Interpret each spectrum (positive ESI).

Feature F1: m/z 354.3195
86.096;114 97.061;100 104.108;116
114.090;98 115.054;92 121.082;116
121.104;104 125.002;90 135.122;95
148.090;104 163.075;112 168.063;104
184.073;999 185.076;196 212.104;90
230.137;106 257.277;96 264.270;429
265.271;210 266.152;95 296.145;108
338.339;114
By mass alone: 115.054 C9H7+, 104.108 C5H14NO+. Retention time: 9.5 min.

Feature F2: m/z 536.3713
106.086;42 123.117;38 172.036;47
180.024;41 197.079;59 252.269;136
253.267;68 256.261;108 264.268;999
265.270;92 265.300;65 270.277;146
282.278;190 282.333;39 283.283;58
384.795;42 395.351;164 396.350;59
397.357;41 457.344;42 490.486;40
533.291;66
Best ion formula, uncertain: C27H55NO7P+. Confidence 0.75. Retention time: 8.2 min.

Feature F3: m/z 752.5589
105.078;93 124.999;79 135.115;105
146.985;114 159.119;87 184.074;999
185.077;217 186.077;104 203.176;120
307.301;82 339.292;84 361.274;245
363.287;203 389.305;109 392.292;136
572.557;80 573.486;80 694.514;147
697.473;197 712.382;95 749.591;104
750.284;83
C43H79NO7P+; most likely C43H78NO7P as [M+H]+. No structure assigned. Confidence 0.78. Retention time: 9.5 min.

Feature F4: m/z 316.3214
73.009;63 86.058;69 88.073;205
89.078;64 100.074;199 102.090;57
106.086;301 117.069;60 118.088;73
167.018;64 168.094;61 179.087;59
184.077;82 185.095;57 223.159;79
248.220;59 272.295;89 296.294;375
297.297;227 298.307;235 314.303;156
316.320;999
Composition C19H42NO2+; not identified further. Retention time: 6.8 min.

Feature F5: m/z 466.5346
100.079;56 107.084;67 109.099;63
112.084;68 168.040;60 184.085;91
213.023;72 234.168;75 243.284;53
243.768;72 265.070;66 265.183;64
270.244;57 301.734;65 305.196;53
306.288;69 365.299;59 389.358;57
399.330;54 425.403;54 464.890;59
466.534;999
Best ion formula, uncertain: C32H68N+. A better scan would help confirm this. Retention time: 8.8 min.

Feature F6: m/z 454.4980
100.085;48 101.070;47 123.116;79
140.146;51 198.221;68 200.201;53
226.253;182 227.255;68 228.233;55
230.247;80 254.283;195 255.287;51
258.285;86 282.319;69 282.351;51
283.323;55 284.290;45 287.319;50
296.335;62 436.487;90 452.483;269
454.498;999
Mass differences fit H2O to 436.487. Best ion formula, uncertain: C30H64NO+. Retention time: 12.9 min.

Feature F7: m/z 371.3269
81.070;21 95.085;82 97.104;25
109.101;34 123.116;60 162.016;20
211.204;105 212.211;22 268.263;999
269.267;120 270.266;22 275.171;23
Composition C21H43N2O3+; not identified further. A better scan would help confirm this. Confidence 0.97. Retention time: 6.1 min.

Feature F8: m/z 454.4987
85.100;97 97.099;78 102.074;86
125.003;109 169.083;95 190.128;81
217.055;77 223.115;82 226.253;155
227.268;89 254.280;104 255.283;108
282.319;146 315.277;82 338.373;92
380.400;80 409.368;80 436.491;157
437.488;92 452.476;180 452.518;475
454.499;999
Best ion formula, uncertain: C30H64NO+. A better scan would help confirm this. Retention time: 11.6 min.

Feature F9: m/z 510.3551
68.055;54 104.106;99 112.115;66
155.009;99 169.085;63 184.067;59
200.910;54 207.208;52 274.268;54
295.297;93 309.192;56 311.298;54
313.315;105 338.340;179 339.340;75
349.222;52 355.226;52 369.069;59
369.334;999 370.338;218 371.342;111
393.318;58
Fragments: 355.226 C16H36O6P+, 104.106 C5H14NO+. Composition C25H53NO7P+; not identified further. Retention time: 8.1 min.

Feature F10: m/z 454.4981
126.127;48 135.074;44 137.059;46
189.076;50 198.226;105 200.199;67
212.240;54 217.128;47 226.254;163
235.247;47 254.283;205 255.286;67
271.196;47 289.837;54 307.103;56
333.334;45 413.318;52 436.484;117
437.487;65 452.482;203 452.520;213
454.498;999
Main product ions: 226.254 C15H32N+, 126.127 C8H16N+. Best ion formula, uncertain: C30H64NO+. Retention time: 13.0 min.

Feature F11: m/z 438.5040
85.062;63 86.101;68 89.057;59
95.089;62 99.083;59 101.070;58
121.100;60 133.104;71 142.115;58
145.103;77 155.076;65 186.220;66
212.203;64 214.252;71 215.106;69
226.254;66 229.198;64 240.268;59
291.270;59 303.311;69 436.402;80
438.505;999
Best ion formula, uncertain: C30H64N+. A better scan would help confirm this. Retention time: 10.8 min.

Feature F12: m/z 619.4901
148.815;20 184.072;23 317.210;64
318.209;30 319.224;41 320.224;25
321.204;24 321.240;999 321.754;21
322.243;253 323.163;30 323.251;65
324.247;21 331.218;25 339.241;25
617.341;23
Best ion formula, uncertain: C36H68NaO6+. Confidence 0.82. Retention time: 7.2 min.

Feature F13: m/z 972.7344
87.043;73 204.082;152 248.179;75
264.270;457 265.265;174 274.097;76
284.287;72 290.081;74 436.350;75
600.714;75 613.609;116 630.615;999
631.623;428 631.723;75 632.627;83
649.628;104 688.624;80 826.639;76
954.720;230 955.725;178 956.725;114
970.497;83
Fragment formulas: 688.624 C44H82NO4+, 264.270 C18H34N+. Composition C54H102NO13+; not identified further. Retention time: 8.2 min.

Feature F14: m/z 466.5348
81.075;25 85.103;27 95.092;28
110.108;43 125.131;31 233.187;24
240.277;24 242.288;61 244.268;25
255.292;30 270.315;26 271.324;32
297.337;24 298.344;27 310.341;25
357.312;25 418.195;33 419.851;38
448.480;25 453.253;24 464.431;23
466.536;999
Best ion formula, uncertain: C32H68N+. Retention time: 11.9 min.

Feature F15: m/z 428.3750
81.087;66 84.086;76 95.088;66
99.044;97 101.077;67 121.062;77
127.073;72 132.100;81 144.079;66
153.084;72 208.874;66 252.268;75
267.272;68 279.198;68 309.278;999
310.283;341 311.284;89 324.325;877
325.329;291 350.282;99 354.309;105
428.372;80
Composition C25H50NO4+; not identified further. A better scan would help confirm this. Confidence 0.95. Retention time: 7.6 min.

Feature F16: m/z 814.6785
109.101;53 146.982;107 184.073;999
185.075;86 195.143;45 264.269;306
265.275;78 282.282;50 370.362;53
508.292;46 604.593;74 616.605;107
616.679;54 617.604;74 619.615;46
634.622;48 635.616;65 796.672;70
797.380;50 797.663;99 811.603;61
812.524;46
Likely the lipid SM 41:3;O2 (C46H89N2O6P, [M+NH4]+). Confidence 0.74. Retention time: 12.7 min.

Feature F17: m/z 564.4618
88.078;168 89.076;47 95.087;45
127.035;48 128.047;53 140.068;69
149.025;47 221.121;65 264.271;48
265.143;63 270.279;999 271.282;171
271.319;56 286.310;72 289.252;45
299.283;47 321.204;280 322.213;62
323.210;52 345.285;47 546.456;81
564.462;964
Tentative formulas, best first: C34H62NO5+, score 0.47. Retention time: 8.3 min.

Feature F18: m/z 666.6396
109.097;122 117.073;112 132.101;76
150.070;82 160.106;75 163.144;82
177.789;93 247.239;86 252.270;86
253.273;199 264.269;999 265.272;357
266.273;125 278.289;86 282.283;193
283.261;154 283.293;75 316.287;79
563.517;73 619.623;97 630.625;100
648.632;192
Mass differences fit H2O to 648.632. Fragments: 648.632 C42H82NO3+, 264.269 C18H34N+. Likely the lipid Cer 42:1;O3 (C42H83NO4, [M+H]+). Retention time: 10.7 min.

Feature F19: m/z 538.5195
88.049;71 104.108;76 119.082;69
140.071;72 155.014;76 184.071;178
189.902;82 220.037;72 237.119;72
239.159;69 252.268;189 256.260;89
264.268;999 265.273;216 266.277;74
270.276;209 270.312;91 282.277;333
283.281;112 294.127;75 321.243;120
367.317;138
A weak lead: Cer 34:1;O2, C34H67NO3, [M+H]+. Retention time: 7.9 min.

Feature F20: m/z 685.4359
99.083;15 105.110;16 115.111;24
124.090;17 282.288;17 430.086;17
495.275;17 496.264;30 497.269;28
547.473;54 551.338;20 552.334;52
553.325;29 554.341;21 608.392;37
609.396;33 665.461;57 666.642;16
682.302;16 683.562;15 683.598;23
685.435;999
Best ion formula, uncertain: C42H63NaO4P+. This ion alone may not settle the call. Retention time: 11.5 min.

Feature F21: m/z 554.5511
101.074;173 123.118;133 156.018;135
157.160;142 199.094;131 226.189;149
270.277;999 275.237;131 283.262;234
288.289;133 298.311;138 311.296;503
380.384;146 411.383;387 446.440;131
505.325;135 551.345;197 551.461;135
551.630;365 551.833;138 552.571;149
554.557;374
Best ion formula, uncertain: C35H72NO3+. Retention time: 9.7 min.

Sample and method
Sample origin: Homo sapiens sputum microbiota with fermented food microbes
Instrument: maXis
Study design: Co-cultures of cystic fibrosis sputum samples with fermented food samples were grown in the WinCF system. Designs include fermented foods alone, sputum alone, sputum with food, and fermented foods at varying pH.
Treatment: co-culture with fermented food FF10
Material: cystic fibrosis sputum
Project: CF Sputum vs. Food
Keywords: sputum
